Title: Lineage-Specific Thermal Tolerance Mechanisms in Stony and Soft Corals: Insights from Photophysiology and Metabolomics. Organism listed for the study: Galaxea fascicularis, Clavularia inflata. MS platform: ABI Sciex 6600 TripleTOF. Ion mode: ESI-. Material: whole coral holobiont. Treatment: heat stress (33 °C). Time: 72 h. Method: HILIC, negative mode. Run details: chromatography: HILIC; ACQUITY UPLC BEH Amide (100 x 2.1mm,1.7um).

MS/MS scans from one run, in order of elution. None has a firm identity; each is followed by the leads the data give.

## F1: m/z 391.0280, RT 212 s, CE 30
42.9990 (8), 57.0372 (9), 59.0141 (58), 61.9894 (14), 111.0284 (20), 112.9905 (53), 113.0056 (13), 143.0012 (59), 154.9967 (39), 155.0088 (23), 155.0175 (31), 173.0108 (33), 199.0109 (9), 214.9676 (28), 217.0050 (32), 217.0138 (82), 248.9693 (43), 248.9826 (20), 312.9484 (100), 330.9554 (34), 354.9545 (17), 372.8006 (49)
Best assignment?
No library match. Formula candidates: C13H15N2O8S2- (88% of fragment height). Low-mass fragments fit 59.0141 C2H3O2-.

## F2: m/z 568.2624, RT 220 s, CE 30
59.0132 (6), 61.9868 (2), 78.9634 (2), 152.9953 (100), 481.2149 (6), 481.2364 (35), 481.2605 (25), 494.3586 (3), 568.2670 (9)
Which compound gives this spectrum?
Probably LPS 22:6, C28H44NO9P, as [M-H]-. (p = 0.80).
Peak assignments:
m/z 568.2670 precursor
m/z 481.2364 C25H38O7P- (C3H5NO2 lost)
m/z 152.9953 C3H6O5P-
m/z 59.0132 C2H3O2-

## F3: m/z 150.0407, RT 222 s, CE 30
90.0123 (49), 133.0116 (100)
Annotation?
Ion formula C5H4N5O-; adduct and structure open. This scan alone may not settle the call.

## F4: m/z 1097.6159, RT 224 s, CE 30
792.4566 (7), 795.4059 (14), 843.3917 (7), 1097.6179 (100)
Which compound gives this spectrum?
Tentatively the lipid LPS 20:2 (C26H48NO9P, [2M-H]-). This ion alone may not settle the call. (p = 0.55)

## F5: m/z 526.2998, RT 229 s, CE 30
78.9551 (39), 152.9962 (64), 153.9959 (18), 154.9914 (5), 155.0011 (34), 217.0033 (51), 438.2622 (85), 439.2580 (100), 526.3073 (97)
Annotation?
Ion formula probably C24H47NO9P-. The selected precursor is its M+2 isotope peak. (p = 0.61)

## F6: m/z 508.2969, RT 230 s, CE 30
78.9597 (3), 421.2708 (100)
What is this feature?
Probably LPS O-18:1, C24H48NO8P, as [M-H]-. (p = 0.75).
Peak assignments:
m/z 421.2708 C21H42O6P- (C3H5NO2 lost)

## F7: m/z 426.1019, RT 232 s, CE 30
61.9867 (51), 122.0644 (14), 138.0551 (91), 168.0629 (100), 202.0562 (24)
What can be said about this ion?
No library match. Formula candidates: C22H20NO6S- (100% of fragment height).

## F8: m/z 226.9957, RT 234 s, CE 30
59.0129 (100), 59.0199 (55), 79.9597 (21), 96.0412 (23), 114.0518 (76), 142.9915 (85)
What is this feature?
Ion formula probably C6H8ClO7-. This ion alone may not settle the call. The spectrum may be mixed.

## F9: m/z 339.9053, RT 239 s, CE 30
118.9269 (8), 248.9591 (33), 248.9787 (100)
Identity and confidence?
Likely inorganic or metal-containing ion. This scan alone may not settle the call. (p = 0.78)

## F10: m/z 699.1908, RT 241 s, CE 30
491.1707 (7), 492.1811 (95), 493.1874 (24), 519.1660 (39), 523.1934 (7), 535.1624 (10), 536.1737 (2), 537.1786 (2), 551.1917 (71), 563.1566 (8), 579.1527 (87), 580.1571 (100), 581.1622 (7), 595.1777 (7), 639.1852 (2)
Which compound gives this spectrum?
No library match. Formula candidates: C34H35O16- (97% of fragment height).

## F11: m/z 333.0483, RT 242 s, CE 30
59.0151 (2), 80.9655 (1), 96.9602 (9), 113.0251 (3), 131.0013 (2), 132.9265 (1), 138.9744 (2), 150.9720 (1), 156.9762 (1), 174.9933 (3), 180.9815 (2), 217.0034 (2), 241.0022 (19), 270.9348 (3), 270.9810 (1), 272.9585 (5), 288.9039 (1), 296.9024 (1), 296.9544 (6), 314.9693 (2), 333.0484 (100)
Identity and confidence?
Ion formula probably C9H17O11S-. (p = 0.69).
Ranked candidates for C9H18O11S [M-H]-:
O=S(=O)(O)C1(O)C(O)C(CO)OC(OCC(O)CO)C1O, p=0.06
O=S(=O)(O)OC1C(O)C(CO)OC(OCC(O)CO)C1O (in silico), p=0.06
O=S(=O)(O)OC1C(O)C(CO)OC(OC(CO)CO)C1O (in silico), p=0.05
none of these, p=0.83
Peak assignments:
m/z 333.0484 precursor
m/z 241.0022 C6H9O8S- (C3H8O3 lost)
m/z 217.0034 C4H9O8S-
m/z 180.9815 C4H5O6S-
m/z 174.9933 C2H7O7S-
m/z 150.9720 C3H3O5S-
m/z 113.0251 C5H5O3-
m/z 96.9602 HO4S-
m/z 80.9655 HO3S-
m/z 59.0151 C2H3O2-

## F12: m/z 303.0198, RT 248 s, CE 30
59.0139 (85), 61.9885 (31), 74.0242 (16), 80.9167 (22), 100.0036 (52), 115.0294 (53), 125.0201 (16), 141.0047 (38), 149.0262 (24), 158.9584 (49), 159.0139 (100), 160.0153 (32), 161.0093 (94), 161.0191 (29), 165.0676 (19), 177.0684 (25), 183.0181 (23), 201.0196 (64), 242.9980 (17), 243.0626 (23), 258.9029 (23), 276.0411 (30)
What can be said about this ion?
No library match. No formula scored well. Precursor loses C2H4O2 to 242.9980. Low-mass fragments fit 100.0036 C3H2NO3-, 74.0242 C2H4NO2-, 59.0139 C2H3O2-. Commonly read as 74.0242 (glycinate), though other structures fit.

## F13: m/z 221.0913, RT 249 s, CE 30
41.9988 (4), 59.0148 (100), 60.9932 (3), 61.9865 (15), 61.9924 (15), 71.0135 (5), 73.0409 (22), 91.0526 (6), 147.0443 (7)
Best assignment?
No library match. No formula scored well. Low-mass fragments fit 73.0409 C2H5N2O-, 71.0135 C3H3O2-, 59.0148 C2H3O2-. The spectrum may be mixed.

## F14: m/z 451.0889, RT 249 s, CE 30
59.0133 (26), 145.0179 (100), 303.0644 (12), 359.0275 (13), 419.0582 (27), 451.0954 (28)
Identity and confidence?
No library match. Formula candidates: C21H15N4O8- (100% of fragment height). Low-mass fragments fit 59.0133 C2H3O2-.

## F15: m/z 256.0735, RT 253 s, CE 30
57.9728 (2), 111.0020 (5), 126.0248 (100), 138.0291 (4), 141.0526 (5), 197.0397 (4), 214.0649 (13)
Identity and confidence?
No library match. Formula candidates: C10H14N3O3S- (89% of fragment height). Precursor loses C2H2O to 214.0649.

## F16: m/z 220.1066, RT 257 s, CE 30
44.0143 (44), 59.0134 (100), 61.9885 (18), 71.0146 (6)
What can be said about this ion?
Ion formula probably C9H16NO5-. The selected precursor is its M+2 isotope peak. (p = 0.56) The spectrum may be mixed.

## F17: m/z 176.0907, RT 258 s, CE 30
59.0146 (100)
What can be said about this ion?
Ion formula C7H14NO4-; adduct and structure open. This ion alone may not settle the call. (p = 0.90).
Peak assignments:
m/z 59.0146 C2H3O2-

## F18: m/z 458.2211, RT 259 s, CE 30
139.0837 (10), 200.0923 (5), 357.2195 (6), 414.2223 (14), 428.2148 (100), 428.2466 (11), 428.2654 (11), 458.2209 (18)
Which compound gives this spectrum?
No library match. No formula scored well. Precursor loses CH2O to 428.2148. The spectrum may be mixed.

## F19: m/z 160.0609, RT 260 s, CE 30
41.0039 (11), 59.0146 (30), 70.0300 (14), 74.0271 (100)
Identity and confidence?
Ion formula C6H10NO4-; adduct and structure open. Much of the strong signal is not assigned to this ion.

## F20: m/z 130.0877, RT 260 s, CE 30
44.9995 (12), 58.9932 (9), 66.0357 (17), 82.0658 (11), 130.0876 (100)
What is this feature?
C6H12NO2-; most likely C6H13NO2 as [M-H]-. No structure assigned. (p = 0.78).
Ranked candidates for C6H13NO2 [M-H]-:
Leucine, CC(C)CC(N)C(=O)O, p=0.41
Isoleucine, CCC(C)C(N)C(=O)O, p=0.16
Norleucine, CCCCC(N)C(=O)O, p=0.05
none of these, p=0.38
Peak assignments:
m/z 130.0876 precursor
m/z 82.0658 C5H8N- (CH4O2 lost)
m/z 66.0357 C4H4N- (C2H8O2 lost)
m/z 44.9995 CHO2- (C5H11N lost)

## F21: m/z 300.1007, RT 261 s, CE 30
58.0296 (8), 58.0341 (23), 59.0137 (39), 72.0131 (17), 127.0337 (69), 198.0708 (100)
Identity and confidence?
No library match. No formula scored well. Low-mass fragments fit 59.0137 C2H3O2-, 58.0296 C2H4NO-.

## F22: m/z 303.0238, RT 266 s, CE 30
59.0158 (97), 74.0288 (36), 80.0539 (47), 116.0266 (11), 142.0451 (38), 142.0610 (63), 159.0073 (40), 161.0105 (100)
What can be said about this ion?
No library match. Formula candidates: C11H9F2N2O4S- (88% of fragment height).
